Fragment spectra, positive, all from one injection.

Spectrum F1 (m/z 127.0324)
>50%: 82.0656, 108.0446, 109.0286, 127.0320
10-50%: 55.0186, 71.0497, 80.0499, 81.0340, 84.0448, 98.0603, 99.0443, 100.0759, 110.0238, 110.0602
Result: Fragments with one fitting formula: 80.0499 C5H6N+. The spectrum may be mixed. Retention 5.7 min. CE 30.

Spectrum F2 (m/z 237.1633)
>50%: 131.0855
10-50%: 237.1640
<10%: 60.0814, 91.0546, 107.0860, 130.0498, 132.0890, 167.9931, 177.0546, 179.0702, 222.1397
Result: Tentative composition C18H21+. This spectrum alone may not be enough to confirm it. Estimated probability 0.83. Retention 5.6 min. CE 30.
Structure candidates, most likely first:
  0.06 1,1-bis(3,5-dimethylphenyl)ethanol, Cc1cc(C)cc(C(C)(O)c2cc(C)cc(C)c2)c1 as [M+H-H2O]+
  0.04 4-[1-(3,4-dimethylphenyl)ethenyl]-1,2-dimethylbenzene, C=C(c1ccc(C)c(C)c1)c1ccc(C)c(C)c1 as [M+H]+
  0.03 1-[1-(3,5-dimethylphenyl)ethenyl]-3,5-dimethylbenzene, C=C(c1cc(C)cc(C)c1)c1cc(C)cc(C)c1 as [M+H]+
  0.87 something else

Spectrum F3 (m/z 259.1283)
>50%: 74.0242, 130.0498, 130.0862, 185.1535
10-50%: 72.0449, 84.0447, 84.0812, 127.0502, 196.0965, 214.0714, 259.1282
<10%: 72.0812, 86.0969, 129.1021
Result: Neutral losses: C2H7N to 214.0714, C5H7NO3 to 130.0862. Assigned ions: 130.0862 C6H12NO2+, 74.0242 C2H4NO2+. C11H19N2O5+; most likely C11H18N2O5 as [M+H]+. No structure assigned. Likely class: Carboxylic acids and derivatives. Estimated probability 0.85. Retention 5.6 min. CE 30.
Structure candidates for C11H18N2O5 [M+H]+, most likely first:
  0.12 C=C(C)CC(NC(=O)CCC(N)C(=O)O)C(=O)O (in silico)
  0.88 something else

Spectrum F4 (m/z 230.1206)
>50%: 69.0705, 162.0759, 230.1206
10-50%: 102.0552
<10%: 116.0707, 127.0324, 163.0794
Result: Fragments with one fitting formula: 116.0707 C5H10NO2+, 102.0552 C4H8NO2+, 69.0705 C5H9+. Retention 5.8 min. CE 30.

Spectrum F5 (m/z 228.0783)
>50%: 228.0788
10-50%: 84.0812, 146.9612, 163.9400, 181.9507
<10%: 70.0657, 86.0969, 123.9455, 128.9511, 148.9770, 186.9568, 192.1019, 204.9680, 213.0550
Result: Fragments with one fitting formula: 86.0969 C5H12N+, 84.0812 C5H10N+, 70.0657 C4H8N+. Often a marker: 86.0969 (leucine or isoleucine immonium), 84.0812 (lysine or pipecolate immonium), 70.0657 (proline immonium); isomers are possible. The spectrum may be mixed. Retention 5.6 min. CE 30.

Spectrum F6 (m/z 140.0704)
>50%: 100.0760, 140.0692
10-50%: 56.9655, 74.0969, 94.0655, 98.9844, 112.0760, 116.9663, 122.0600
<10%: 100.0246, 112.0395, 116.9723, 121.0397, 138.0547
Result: Fragments with one fitting formula: 122.0600 C7H8NO+, 112.0760 C6H10NO+, 100.0760 C5H10NO+, 94.0655 C6H8N+, 74.0969 C4H12N+. The spectrum may be mixed. Retention 5.7 min. CE 30.

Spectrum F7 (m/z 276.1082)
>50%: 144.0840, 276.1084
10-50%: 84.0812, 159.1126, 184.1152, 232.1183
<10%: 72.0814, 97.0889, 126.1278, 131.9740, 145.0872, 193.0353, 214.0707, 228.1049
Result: Neutral losses: CO2 to 232.1183. Fragments with one fitting formula: 84.0812 C5H10N+. Often a marker: 84.0812 (lysine or pipecolate immonium); isomers are possible. Ranked ion formulas (unconfirmed): C12H22NO2S2+, score 0.22. Retention 5.7 min. CE 30.

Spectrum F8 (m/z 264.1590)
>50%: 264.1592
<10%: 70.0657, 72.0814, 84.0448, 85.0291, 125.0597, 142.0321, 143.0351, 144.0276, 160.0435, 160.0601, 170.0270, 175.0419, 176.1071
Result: Fragment formulas: 176.1071 C11H14NO+, 125.0597 C7H9O2+, 85.0291 C4H5O2+, 84.0448 C4H6NO+, 72.0814 C4H10N+, 70.0657 C4H8N+. Tentative composition C15H22NO3+. Retention 5.6 min. CE 30.

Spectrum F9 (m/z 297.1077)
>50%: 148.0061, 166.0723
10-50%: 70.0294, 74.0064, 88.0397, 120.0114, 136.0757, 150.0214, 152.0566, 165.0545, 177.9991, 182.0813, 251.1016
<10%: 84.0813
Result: Fragment formulas: 166.0723 C5H12NO5+, 152.0566 C4H10NO5+. Tentative composition C13H17N2O6+. Estimated probability 0.58. The spectrum may be mixed. Retention 5.6 min. CE 30.
Structure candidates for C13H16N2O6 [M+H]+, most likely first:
  0.38 Aspartyltyrosine, NC(CC(=O)O)C(=O)NC(Cc1ccc(O)cc1)C(=O)O
  0.62 something else

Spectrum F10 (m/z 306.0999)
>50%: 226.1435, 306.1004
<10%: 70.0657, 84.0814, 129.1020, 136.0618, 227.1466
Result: Neutral losses: SO3 to 226.1435. Fragments with one fitting formula: 84.0814 C5H10N+. Ranked ion formulas (unconfirmed): C12H20NO6S+, score 0.21. Retention 5.7 min. CE 30.

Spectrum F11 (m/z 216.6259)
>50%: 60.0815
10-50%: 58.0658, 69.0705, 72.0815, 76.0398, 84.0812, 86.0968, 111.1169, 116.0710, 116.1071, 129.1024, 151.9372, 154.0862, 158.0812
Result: No confident match or formula. The spectrum may be mixed. Retention 5.8 min. CE 30.

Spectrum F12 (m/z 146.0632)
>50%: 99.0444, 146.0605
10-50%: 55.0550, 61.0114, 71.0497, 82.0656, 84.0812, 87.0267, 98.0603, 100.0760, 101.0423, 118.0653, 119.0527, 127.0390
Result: Neutral losses: HCN to 119.0527, CH3NO to 101.0423, CH4S to 98.0603. Fragments with one fitting formula: 100.0760 C5H10NO+, 98.0603 C5H8NO+, 84.0812 C5H10N+, 82.0656 C5H8N+, 71.0497 C4H7O+. Often a marker: 84.0812 (lysine or pipecolate immonium); isomers are possible. Retention 5.6 min. CE 30.

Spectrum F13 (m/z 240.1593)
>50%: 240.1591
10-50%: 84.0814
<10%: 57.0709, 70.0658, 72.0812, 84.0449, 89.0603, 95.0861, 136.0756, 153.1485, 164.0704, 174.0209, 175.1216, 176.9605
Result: Fragments: 136.0756 C8H10NO+, 84.0814 C5H10N+, 84.0449 C4H6NO+. Tentative composition C13H22NO3+. Estimated probability 0.80. Retention 5.6 min. CE 30.

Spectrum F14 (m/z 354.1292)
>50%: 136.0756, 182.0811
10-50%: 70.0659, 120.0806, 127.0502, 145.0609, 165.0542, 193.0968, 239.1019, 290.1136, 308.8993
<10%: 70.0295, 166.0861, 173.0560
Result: Neutral losses: CH2O2 + H2O to 290.1136. Fragment formulas: 182.0811 C9H12NO3+, 165.0542 C9H9O3+, 136.0756 C8H10NO+. Tentatively Asp-Gly-Tyr, NC(CC(=O)O)C(=O)NCC(=O)NC(Cc1ccc(O)cc1)C(=O)O or a related isomer (C15H19N3O7, [M+H]+). Estimated probability 0.60. Retention 5.8 min. CE 30.
Structure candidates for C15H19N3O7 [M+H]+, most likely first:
  0.60 Asp-Gly-Tyr, NC(CC(=O)O)C(=O)NCC(=O)NC(Cc1ccc(O)cc1)C(=O)O
  0.04 Gly-Asp-Tyr, NCC(=O)NC(CC(=O)O)C(=O)NC(Cc1ccc(O)cc1)C(=O)O
  0.36 something else

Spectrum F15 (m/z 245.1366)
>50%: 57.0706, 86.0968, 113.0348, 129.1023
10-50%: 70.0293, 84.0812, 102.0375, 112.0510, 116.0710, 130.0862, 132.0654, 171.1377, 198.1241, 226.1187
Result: Neutral losses: C2H2O3 to 171.1377. Fragments with one fitting formula: 129.1023 C6H13N2O+, 112.0510 C4H6N3O+, 86.0968 C5H12N+, 84.0812 C5H10N+, 70.0293 C3H4NO+. Often a marker: 86.0968 (leucine or isoleucine immonium), 84.0812 (lysine or pipecolate immonium); isomers are possible. Retention 5.7 min. CE 30.

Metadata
Source: Mus musculus
Acquired on: Thermo Q Exactive Orbitrap
Study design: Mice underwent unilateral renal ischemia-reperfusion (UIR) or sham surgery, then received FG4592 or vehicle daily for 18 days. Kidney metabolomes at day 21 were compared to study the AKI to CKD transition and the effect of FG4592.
Sample: method: positive mode; time: day 21 after surgery; material: kidney; treatment: sham surgery; strain: C57BL/6
Study: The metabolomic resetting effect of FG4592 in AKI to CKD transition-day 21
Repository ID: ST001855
